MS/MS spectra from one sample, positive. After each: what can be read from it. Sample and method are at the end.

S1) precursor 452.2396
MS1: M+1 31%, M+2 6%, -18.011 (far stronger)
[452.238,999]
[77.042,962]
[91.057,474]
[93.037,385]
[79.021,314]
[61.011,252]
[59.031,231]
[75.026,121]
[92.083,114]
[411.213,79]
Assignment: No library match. Formula candidates: C23H38N3O2S2+ (76% of fragment height). tR 977 s. CE 40.

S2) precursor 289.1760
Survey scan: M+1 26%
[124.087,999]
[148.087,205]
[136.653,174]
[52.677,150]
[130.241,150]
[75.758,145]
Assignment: Ion C14H21N6O+, likely [M+H]+ of C14H20N6O; structure open. A better scan would help confirm this. Confidence 0.88. tR 979 s. CE 40.
Fragment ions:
148.087 = C8H10N3+
124.087 = C6H10N3+

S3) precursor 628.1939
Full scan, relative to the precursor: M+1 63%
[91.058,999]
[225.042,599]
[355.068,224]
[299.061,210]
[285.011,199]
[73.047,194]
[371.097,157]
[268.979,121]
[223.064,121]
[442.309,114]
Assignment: Reads as siloxane background ion. Confidence 0.95. tR 988 s. CE 40.

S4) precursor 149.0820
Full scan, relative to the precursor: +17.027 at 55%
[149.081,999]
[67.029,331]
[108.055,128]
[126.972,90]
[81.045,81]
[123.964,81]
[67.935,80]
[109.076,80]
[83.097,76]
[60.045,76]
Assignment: Composition C7H9N4+; not identified further. tR 989 s. CE 40.

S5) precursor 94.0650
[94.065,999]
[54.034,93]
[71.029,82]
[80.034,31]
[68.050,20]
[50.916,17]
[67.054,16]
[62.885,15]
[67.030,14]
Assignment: Ion formula probably C6H8N+. The spectrum may be mixed. tR 989 s. CE 40.

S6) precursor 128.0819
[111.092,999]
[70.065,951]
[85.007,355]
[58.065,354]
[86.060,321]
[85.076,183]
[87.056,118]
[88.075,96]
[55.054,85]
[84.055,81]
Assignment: Ion formula probably C5H10N3O+. The call may need more than this one scan. Confidence 0.84. The spectrum may be mixed. tR 989 s. CE 40.
Fragment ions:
88.075 = C4H10NO+ loss of CN2
87.056 = C3H7N2O+ loss of C2H3N
86.060 = C4H8NO+ loss of CH2N2
85.076 = C4H9N2+ loss of HNCO
84.055 = C3H6N3+ loss of C2H4O
70.065 = C4H8N+ loss of CH2N2O
58.065 = C3H8N+ loss of C2H2N2O
55.054 = C4H7+ loss of CH3N3O
Candidates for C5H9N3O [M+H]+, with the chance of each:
2-imino-1,5-dimethylimidazolidin-4-one, CC1C(=O)NC(=N)N1C 0.11
none of these 0.89

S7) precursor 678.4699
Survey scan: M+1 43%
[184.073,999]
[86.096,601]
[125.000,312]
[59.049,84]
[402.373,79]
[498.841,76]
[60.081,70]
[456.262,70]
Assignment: Ion C35H69NO9P+, likely [M+H]+ of C35H68NO9P; structure open. Likely class: Glycerophospholipids. Confidence 0.81. tR 992 s. CE 40.
Fragment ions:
402.373 = C27H48NO+
184.073 = C5H15NO4P+
125.000 = C2H6O4P+
86.096 = C5H12N+
60.081 = C3H10N+
59.049 = C3H7O+

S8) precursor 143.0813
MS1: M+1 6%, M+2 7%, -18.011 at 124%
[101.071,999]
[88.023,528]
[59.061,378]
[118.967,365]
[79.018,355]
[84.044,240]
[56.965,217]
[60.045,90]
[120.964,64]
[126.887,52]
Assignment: Ion C6H11N2O2+, likely [M+H]+ of C6H10N2O2; structure open. Confidence 0.81. tR 992 s. CE 40.
Fragment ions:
101.071 = C4H9N2O+ loss of C2H2O
84.044 = C4H6NO+ loss of C2H5NO
79.018 = C5H3O+ loss of CH8N2O
60.045 = C2H6NO+ loss of C4H5NO
59.061 = C2H7N2+ loss of C4H4O2
Candidates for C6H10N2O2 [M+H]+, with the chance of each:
N-[(Z)-2-acetamidoethenyl]acetamide, CC(=O)NC=CNC(C)=O 0.21
CC(=O)N=C(C)NC(C)=O (in silico) 0.05
CC(=O)N1CCN1C(C)=O (in silico) 0.05
none of these 0.69

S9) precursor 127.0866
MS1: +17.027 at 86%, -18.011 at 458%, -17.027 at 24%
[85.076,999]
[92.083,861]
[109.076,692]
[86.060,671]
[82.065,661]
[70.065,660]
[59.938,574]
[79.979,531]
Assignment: Ion formula probably C6H11N2O+. Confidence 0.82. tR 1002 s. CE 40.
Fragment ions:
109.076 = C6H9N2+ loss of H2O
86.060 = C4H8NO+ loss of C2H3N
85.076 = C4H9N2+ loss of C2H2O
82.065 = C5H8N+ loss of CH3NO
70.065 = C4H8N+ loss of C2H3NO

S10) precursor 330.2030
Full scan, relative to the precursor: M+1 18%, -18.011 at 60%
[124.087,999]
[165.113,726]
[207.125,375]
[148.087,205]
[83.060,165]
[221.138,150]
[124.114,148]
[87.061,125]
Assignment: Ion formula probably C16H24N7O+. This ion alone may not settle the call. Confidence 0.84. tR 1002 s. CE 40.
Fragment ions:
207.125 = C10H15N4O+
165.113 = C8H13N4+
148.087 = C8H10N3+
124.087 = C6H10N3+
83.060 = C4H7N2+

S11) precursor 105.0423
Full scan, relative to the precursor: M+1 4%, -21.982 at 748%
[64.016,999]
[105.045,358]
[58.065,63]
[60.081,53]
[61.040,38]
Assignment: Ion formula probably C4H6N2Na+. This ion alone may not settle the call. Confidence 0.63. tR 1004 s. CE 40.
Fragment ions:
64.016 = C2H3NNa+ loss of C2H3N

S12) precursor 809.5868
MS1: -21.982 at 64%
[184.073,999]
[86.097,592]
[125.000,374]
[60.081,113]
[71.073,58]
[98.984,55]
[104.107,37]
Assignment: Ion formula probably C44H84NNaO8P+. The selected precursor is its M+1 isotope peak. Confidence 0.64. tR 1006 s. CE 40.

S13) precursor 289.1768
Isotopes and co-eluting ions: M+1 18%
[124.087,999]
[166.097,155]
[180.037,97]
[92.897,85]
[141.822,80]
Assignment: Ion C14H21N6O+, likely [M+H]+ of C14H20N6O; structure open. A better scan would help confirm this. Confidence 0.88. tR 1012 s. CE 40.
Fragment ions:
166.097 = C8H12N3O+
124.087 = C6H10N3+

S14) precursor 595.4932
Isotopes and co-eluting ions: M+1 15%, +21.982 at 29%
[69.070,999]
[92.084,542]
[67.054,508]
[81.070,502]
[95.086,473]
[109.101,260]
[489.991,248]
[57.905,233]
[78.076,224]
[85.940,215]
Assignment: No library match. No confident formula. tR 1013 s. CE 40.

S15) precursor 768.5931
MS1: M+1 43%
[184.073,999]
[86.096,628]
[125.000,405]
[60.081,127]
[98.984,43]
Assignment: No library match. No confident formula. tR 1014 s. CE 40.

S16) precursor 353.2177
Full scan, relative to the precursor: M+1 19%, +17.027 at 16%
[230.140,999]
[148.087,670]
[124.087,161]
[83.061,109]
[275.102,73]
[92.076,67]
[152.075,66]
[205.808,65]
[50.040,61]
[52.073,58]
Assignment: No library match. No confident formula. tR 1016 s. CE 40.

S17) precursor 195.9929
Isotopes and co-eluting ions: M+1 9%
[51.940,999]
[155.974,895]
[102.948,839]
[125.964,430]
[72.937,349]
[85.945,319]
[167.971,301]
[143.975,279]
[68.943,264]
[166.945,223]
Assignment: Reads as inorganic or metal-containing ion. Confidence 0.80. tR 1017 s. CE 40.

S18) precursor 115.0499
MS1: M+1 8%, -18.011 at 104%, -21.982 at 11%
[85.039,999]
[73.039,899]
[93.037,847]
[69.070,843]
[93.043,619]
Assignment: Composition C4H7N2O2+; not identified further. Much of the strong signal is not assigned to this ion. tR 1026 s. CE 40.

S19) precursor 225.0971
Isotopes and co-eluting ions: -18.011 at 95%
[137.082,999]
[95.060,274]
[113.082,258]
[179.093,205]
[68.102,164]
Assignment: Ion formula probably C9H13N4O3+. This ion alone may not settle the call. Confidence 0.50. tR 1028 s. CE 40.
Fragment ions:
179.093 = C8H11N4O+ loss of CH2O2
137.082 = C6H9N4+ loss of C3H4O3
113.082 = C4H9N4+
95.060 = C5H7N2+

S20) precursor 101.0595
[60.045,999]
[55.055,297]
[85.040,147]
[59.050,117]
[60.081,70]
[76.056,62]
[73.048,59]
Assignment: Ion C5H9O2+, likely [M+H]+ of C5H8O2; structure open. Much of the strong signal is not assigned to this ion. The spectrum may be mixed. tR 1029 s. CE 40.

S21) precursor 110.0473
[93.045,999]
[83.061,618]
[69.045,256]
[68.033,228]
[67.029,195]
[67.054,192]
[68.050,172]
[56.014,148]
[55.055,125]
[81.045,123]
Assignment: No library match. No confident formula. The spectrum may be mixed. tR 1033 s. CE 40.

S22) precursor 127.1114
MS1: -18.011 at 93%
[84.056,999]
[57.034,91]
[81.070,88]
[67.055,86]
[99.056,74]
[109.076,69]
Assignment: Ion C8H15O+, likely [M+H]+ of C8H14O; structure open. tR 1033 s. CE 40.

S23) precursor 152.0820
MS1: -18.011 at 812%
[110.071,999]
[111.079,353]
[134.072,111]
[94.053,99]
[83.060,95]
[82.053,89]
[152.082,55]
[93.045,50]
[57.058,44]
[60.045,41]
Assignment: Ion formula probably C7H10N3O+. Confidence 0.80. tR 1033 s. CE 40.
Fragment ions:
152.082 = C7H10N3O+ (precursor)
134.072 = C7H8N3+ loss of H2O
110.071 = C5H8N3+ loss of C2H2O
93.045 = C5H5N2+ loss of C2H5NO
83.060 = C4H7N2+ loss of C3H3NO
60.045 = C2H6NO+ loss of C5H4N2

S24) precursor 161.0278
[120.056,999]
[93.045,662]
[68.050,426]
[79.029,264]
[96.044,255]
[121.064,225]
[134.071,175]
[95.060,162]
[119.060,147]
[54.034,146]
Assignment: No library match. No confident formula. The spectrum may be mixed. tR 1038 s. CE 40.

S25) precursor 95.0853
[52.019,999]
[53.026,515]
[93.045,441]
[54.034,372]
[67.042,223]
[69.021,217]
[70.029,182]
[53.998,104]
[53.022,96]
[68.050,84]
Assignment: Ion formula probably C7H11+. The call may need more than this one scan. Much of the strong signal is not assigned to this ion. The spectrum may be mixed. tR 1039 s. CE 40.

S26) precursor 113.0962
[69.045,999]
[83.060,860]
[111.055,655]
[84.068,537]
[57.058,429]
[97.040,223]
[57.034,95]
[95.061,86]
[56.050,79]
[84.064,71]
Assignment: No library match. No confident formula. The spectrum may be mixed. tR 1039 s. CE 40.

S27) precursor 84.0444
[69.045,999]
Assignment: Composition C4H6NO+; not identified further. This ion alone may not settle the call. Much of the strong signal is not assigned to this ion. The spectrum may be mixed. tR 1039 s. CE 40.

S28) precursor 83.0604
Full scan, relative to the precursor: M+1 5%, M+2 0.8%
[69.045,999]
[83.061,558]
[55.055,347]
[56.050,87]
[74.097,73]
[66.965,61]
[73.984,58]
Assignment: Ion C4H7N2+, likely [M+H]+ of C4H6N2; structure open. Confidence 0.88. tR 1044 s. CE 40.
Fragment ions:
83.061 = C4H7N2+ (precursor)
69.045 = C3H5N2+ loss of CH2
56.050 = C3H6N+ loss of HCN

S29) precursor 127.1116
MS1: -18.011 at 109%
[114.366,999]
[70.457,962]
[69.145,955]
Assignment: Composition C8H15O+; not identified further. A better scan would help confirm this. Much of the strong signal is not assigned to this ion. tR 1044 s. CE 40.

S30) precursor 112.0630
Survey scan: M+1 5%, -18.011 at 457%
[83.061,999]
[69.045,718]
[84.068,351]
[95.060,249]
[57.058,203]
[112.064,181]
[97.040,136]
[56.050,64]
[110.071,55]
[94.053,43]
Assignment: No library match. No confident formula. Losses from the precursor: CO to 84.068. tR 1045 s. CE 40.

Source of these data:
Sample origin: Canis lupus familiaris
Acquired on: Thermo Q Exactive Orbitrap
Sample: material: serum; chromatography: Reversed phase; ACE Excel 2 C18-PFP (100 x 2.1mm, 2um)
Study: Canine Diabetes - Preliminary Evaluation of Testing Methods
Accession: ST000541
